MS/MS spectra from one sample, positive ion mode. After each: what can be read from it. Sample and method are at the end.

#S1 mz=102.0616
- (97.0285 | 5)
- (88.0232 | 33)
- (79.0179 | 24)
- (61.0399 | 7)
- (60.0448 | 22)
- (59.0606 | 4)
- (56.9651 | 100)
No formula scored well. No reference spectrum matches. The spectrum may be mixed. Observed at 9.5 min. Energy setting: 40.

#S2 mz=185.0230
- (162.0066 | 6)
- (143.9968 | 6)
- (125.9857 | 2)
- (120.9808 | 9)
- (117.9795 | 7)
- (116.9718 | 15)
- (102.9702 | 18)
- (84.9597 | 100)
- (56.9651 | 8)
Probably not a sample metabolite as such: calcium adduct ion, CaC5H9N2O3+. Estimated probability 0.93. The spectrum may be mixed. Observed at 9.5 min. Energy setting: 40.

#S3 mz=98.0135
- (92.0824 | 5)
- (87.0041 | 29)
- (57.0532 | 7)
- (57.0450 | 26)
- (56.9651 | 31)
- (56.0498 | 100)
No formula scored well. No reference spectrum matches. The spectrum may be mixed. Observed at 9.5 min. Energy setting: 40.

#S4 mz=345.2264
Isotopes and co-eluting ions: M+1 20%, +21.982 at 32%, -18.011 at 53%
- (291.1942 | 100)
- (135.1164 | 18) [C10H15+]
- (123.0801 | 36) [C8H11O+]
- (109.0648 | 28) [C7H9O+]
- (95.0492 | 98) [C6H7O+]
- (93.0701 | 22) [C7H9+]
- (81.0698 | 71) [C6H9+]
- (67.0541 | 29) [C5H7+]
- (55.0546 | 17) [C4H7+]
Ion formula C18H33O6+; adduct and structure open. Estimated probability 0.98. Observed at 9.5 min. Energy setting: 40.

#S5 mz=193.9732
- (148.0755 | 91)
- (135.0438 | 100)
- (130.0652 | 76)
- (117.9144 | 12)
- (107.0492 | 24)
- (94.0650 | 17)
No formula scored well. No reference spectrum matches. The spectrum may be mixed. Observed at 9.5 min. Energy setting: 40.

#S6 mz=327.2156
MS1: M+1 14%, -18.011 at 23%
- (292.1981 | 17)
- (291.1945 | 100) [C18H27O3+ (2 H2O lost)]
- (265.8639 | 12)
- (249.2256 | 10)
- (163.1112 | 13) [C11H15O+]
- (160.9990 | 10)
- (149.0954 | 62) [C10H13O+]
- (125.0955 | 10) [C8H13O+]
- (123.0802 | 60) [C8H11O+]
- (121.0651 | 10) [C8H9O+]
- (109.0648 | 11) [C7H9O+]
- (107.0495 | 17) [C7H7O+]
- (99.0804 | 13) [C6H11O+]
- (97.1011 | 14) [C7H13+]
- (95.0855 | 41) [C7H11+]
- (95.0492 | 20) [C6H7O+]
- (93.0700 | 44) [C7H9+]
- (91.0540 | 11) [C7H7+]
- (81.0698 | 17) [C6H9+]
- (67.0544 | 23) [C5H7+]
- (55.0546 | 16) [C4H7+]
- (55.0183 | 19) [C3H3O+]
Ion C18H31O5+, likely [M+H]+ of C18H30O5; structure open. Estimated probability 0.71. Observed at 9.5 min. Energy setting: 40.

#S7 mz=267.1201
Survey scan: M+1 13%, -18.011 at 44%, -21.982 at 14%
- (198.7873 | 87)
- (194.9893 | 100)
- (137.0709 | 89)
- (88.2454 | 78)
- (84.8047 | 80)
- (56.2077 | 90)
Best ion formula, uncertain: C12H20NaO5+. This ion alone may not settle the call. Much of the strong signal is not assigned to this ion. Observed at 9.5 min. Energy setting: 40.

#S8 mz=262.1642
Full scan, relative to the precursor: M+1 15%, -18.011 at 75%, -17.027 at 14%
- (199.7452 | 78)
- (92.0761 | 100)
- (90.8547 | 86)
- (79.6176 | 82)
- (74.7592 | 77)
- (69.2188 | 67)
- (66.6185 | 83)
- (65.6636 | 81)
Best ion formula, uncertain: C12H24NO5+. A better scan would help confirm this. Much of the strong signal is not assigned to this ion. Observed at 9.4 min. Energy setting: 40.

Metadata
Organism or sample type: Canis lupus familiaris
Instrument: Thermo Q Exactive Orbitrap
Material: serum
Sample: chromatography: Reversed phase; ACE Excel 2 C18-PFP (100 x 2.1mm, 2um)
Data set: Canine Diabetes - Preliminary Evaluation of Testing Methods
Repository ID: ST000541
